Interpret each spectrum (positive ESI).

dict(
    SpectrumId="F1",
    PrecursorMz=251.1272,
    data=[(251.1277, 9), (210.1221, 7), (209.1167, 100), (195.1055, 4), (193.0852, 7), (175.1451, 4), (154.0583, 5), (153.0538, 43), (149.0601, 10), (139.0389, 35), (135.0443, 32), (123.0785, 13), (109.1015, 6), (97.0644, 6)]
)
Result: Mass differences fit C2H2O to 209.1167. Assigned ions: 209.1167 C12H17O3+, 153.0538 C8H9O3+, 139.0389 C7H7O3+. C14H19O4+; most likely C14H18O4 as [M+H]+. No structure assigned. Eluted at 325 s.

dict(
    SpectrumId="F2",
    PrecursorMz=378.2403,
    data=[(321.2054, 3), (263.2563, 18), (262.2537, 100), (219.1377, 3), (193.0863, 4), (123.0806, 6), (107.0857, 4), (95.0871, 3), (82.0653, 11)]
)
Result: Composition C18H37NO5P+; not identified further. Much of the strong signal is not assigned to this ion. Eluted at 329 s.

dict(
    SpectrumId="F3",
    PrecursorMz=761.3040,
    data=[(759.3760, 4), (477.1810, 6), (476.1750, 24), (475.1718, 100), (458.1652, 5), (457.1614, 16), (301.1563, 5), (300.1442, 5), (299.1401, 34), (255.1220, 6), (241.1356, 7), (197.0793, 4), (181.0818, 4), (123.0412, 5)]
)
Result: Tentatively C=CC1=C(C)C(=Cc2[nH]c(Cc3[nH]c(C=C4NC(=O)C(C)=C4C=C)c(C)c3CCC(=O)O)c(CCC(=O)OC3C(O)OC(C(=O)O)C(O)C3O)c2C)NC1=O or a related isomer (C39H44N4O12, [M+H]+). Eluted at 334 s.
Structure candidates for C39H44N4O12 [M+H]+, most likely first: 0.22 Bilirubin glucuronide, C=CC1=C(C)C(=Cc2[nH]c(Cc3[nH]c(C=C4NC(=O)C(C)=C4C=C)c(C)c3CCC(=O)O)c(CCC(=O)OC3OC(C(=O)O)C(O)C(O)C3O)c2C)NC1=O; 0.13 mono(glucosyluronic acid)bilirubin, C=CC1=C(C)C(=Cc2[nH]c(Cc3[nH]c(C=C4NC(=O)C(C)=C4C=C)c(C)c3CCC(=O)OC3OC(C(=O)O)C(O)C(O)C3O)c(CCC(=O)O)c2C)NC1=O; 0.12 C=CC1=C(C)C(=Cc2[nH]c(Cc3[nH]c(C=C4NC(=O)C(C)=C4C=C)c(C)c3CCC(=O)O)c(CCC(=O)OC3C(O)OC(C(=O)O)C(O)C3O)c2C)NC1=O; 0.04 C=CC1=C(C)C(=Cc2[nH]c(Cc3[nH]c(C=C4NC(=O)C(C)=C4C=C)c(C)c3CCC(=O)OC3C(O)C(O)OC(C(=O)O)C3O)c(CCC(=O)O)c2C)NC1=O; 0.03 C=CC1=C(C)C(=Cc2[nH]c(Cc3[nH]c(C=C4NC(=O)C(C)=C4C=C)c(C)c3CCC(=O)O)c(CCC(=O)OC3C(O)C(O)OC(C(=O)O)C3O)c2C)NC1=O; 0.46 other

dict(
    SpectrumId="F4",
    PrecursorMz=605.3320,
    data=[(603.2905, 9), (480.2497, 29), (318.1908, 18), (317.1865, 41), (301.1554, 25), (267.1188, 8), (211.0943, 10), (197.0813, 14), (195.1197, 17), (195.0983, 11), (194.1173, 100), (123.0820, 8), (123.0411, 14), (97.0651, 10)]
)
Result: C34H45N4O6+; most likely C34H44N4O6 as [M+H]+. No structure assigned. Eluted at 350 s.

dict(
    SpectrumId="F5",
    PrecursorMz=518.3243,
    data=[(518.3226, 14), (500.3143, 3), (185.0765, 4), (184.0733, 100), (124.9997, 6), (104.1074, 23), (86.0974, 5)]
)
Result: Fragment formulas: 184.0733 C5H15NO4P+, 124.9997 C2H6O4P+, 104.1074 C5H14NO+, 86.0974 C5H12N+. C26H49NO7P+; most likely C26H48NO7P as [M+H]+. No structure assigned. Class: Glycerophospholipids. Eluted at 360 s.

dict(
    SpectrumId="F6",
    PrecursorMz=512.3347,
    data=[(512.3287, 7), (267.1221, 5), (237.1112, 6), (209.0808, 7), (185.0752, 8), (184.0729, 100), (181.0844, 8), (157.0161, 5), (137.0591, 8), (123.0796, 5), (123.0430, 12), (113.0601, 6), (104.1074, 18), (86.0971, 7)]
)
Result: Assigned ions: 184.0729 C5H15NO4P+, 113.0601 C6H9O2+, 104.1074 C5H14NO+, 86.0971 C5H12N+. C24H51NO8P+; most likely C24H50NO8P as [M+H]+. No structure assigned. Eluted at 362 s.

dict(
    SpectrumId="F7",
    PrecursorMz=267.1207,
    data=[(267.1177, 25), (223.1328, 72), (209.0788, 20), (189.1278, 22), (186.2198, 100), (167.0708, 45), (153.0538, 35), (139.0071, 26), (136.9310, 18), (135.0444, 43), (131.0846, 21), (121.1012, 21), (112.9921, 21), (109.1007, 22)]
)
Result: Fragments with one fitting formula: 121.1012 C9H13+, 109.1007 C8H13+. Eluted at 369 s.

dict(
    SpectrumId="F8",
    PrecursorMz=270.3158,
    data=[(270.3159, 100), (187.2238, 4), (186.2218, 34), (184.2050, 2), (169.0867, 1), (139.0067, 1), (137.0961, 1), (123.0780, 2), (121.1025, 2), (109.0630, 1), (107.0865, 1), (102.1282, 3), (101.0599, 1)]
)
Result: Composition C18H40N+; not identified further. A better scan would help confirm this. Eluted at 371 s.

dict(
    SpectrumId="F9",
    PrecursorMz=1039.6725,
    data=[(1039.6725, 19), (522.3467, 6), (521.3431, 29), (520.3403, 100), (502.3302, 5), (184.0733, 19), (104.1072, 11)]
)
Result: Main product ions: 184.0733 C5H15NO4P+, 104.1072 C5H14NO+. Best ion formula, uncertain: C52H101N2O14P2+. Much of the strong signal is not assigned to this ion. Eluted at 378 s.

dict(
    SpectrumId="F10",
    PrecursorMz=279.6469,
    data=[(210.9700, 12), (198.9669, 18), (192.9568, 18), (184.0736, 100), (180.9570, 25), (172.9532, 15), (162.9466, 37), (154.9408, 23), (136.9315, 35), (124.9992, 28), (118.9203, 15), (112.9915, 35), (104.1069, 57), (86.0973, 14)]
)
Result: Unknown. Eluted at 380 s.

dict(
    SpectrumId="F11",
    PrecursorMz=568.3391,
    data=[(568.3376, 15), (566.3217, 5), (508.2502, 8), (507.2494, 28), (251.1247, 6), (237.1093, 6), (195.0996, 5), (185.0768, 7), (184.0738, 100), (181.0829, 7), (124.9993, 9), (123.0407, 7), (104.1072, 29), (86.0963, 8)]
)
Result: Probably LPC 22:6, C30H50NO7P, as [M+H]+. Eluted at 381 s.

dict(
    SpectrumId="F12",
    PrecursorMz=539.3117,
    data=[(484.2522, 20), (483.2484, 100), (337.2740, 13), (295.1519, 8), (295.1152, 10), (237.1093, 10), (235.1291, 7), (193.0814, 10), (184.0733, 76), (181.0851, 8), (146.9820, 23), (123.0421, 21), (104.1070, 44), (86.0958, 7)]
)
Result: Mass differences fit C4H8 to 483.2484. Fragments with one fitting formula: 104.1070 C5H14NO+. Possible markers: 104.1070 (choline). Eluted at 381 s.

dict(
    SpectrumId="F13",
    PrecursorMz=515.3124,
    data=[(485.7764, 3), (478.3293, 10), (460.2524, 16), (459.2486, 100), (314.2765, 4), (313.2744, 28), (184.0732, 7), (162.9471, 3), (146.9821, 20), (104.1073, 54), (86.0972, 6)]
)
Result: Mass differences fit C4H8 to 459.2486. Fragments with one fitting formula: 104.1073 C5H14NO+. Possible markers: 104.1073 (choline). Candidate ion formulas, none certain: C29H43N2O6+, score 0.12. Eluted at 391 s.

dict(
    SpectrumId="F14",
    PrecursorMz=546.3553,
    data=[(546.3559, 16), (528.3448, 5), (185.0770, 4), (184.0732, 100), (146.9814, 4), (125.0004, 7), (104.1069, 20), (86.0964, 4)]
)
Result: Fragments: 184.0732 C5H15NO4P+, 104.1069 C5H14NO+. Probably LPC 20:3, C28H52NO7P, as [M+H]+. Eluted at 393 s.

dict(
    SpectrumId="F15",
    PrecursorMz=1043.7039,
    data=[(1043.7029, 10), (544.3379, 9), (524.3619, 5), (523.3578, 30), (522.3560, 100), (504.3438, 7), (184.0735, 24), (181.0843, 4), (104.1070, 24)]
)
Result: Composition C52H105N2O14P2+; not identified further. Much of the strong signal is not assigned to this ion. Eluted at 402 s.

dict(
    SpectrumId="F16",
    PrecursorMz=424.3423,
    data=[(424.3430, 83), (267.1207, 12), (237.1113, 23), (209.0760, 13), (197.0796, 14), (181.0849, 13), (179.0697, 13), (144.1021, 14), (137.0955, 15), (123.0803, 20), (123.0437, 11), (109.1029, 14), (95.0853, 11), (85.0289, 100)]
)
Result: Best ion formula, uncertain: C25H46NO4+. Eluted at 405 s.

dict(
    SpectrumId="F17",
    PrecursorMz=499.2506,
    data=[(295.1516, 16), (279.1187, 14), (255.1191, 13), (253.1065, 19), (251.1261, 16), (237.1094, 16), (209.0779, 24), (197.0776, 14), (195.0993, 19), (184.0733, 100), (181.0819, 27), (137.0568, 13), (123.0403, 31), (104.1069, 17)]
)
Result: Fragments with one fitting formula: 104.1069 C5H14NO+. Possible markers: 104.1069 (choline). Eluted at 407 s.

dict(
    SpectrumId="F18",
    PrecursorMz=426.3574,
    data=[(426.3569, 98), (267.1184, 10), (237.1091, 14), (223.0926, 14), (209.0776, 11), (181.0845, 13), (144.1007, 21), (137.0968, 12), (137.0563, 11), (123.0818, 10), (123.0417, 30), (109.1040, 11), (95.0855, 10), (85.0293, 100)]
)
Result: Composition C25H48NO4+; not identified further. Eluted at 428 s.

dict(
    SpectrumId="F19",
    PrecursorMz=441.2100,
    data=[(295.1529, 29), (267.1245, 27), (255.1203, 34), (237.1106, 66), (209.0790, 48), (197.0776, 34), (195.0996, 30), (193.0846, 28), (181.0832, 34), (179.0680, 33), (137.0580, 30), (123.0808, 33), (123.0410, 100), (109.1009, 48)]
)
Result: Fragments with one fitting formula: 109.1009 C8H13+. Eluted at 498 s.

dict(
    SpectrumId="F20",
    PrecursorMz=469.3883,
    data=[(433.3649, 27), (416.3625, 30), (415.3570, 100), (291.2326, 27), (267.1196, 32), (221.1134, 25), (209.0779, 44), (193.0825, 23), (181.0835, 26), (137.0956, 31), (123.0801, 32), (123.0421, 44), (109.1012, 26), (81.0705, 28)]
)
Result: Mass differences fit 3 H2O to 415.3570. Fragments with one fitting formula: 109.1012 C8H13+, 81.0705 C6H9+. Eluted at 498 s.

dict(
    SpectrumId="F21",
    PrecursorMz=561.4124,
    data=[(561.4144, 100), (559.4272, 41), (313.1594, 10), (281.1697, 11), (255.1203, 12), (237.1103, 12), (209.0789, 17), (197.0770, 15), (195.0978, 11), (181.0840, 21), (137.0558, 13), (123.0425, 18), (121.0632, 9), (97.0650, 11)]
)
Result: Fragments with one fitting formula: 97.0650 C6H9O+. Eluted at 502 s.

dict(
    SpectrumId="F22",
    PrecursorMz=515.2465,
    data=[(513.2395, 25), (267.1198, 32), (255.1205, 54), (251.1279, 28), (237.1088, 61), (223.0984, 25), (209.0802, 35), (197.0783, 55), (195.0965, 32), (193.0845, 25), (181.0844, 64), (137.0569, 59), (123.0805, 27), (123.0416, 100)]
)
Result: Best ion formula, uncertain: C21H35N6O9+. This spectrum alone may not be enough to confirm it. Eluted at 516 s.

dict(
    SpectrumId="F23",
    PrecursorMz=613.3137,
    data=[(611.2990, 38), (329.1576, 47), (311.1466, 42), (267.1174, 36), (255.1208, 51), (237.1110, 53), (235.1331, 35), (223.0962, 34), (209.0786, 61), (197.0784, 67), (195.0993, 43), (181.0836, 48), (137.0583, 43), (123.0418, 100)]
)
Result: Not annotated. Eluted at 524 s.

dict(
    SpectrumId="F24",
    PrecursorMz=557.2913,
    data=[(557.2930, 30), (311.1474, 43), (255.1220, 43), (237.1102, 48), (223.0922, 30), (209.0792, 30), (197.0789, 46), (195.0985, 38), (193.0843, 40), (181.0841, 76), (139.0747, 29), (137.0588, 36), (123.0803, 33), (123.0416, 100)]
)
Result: No annotation. Eluted at 532 s.

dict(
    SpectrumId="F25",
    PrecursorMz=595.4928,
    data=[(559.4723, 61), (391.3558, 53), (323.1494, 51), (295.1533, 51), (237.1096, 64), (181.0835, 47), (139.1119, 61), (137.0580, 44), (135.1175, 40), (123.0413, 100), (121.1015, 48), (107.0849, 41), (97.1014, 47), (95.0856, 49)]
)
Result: Mass differences fit 2 H2O to 559.4723. Best ion formula, uncertain: C36H67O6+. Eluted at 538 s.

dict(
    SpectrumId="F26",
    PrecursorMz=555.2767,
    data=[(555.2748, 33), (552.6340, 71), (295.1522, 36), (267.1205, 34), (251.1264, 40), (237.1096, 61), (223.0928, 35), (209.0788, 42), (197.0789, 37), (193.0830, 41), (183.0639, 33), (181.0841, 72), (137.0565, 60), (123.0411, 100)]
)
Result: No annotation. Eluted at 542 s.

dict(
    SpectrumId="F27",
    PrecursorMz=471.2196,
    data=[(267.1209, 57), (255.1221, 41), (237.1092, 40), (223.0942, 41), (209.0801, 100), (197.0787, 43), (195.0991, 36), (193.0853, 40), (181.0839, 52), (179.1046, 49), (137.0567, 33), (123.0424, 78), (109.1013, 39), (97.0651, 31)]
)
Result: Fragments with one fitting formula: 109.1013 C8H13+, 97.0651 C6H9O+. Eluted at 547 s.

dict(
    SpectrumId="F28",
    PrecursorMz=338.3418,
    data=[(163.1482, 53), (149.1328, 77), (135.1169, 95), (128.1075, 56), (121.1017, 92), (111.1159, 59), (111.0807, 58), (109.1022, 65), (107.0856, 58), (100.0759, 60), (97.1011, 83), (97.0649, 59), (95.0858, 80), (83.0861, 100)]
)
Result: C22H44NO+; most likely C22H43NO as [M+H]+. No structure assigned. Class: Fatty Acyls. Eluted at 548 s.

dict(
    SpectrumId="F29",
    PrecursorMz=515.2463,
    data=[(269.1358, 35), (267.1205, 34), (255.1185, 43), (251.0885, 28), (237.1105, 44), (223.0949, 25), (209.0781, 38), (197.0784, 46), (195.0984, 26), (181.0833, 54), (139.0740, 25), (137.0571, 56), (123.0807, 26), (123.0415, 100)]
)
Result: Best ion formula, uncertain: C21H35N6O9+. This spectrum alone may not be enough to confirm it. Eluted at 549 s.

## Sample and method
Species: Homo sapiens
Mass spectrometer: maXis
Preparation in this study: Plasma extracted with methanol, resuspended in 50% methanol; RP-HPLC C18 column, LC-MS/MS on maXis.
This injection: material: plasma; extract: methanol, resuspended in 50% methanol; dose: 1x dilution; method: RP-HPLC C18, LC-MS/MS, maXis
Study: HE test - plasma - untargeted MS
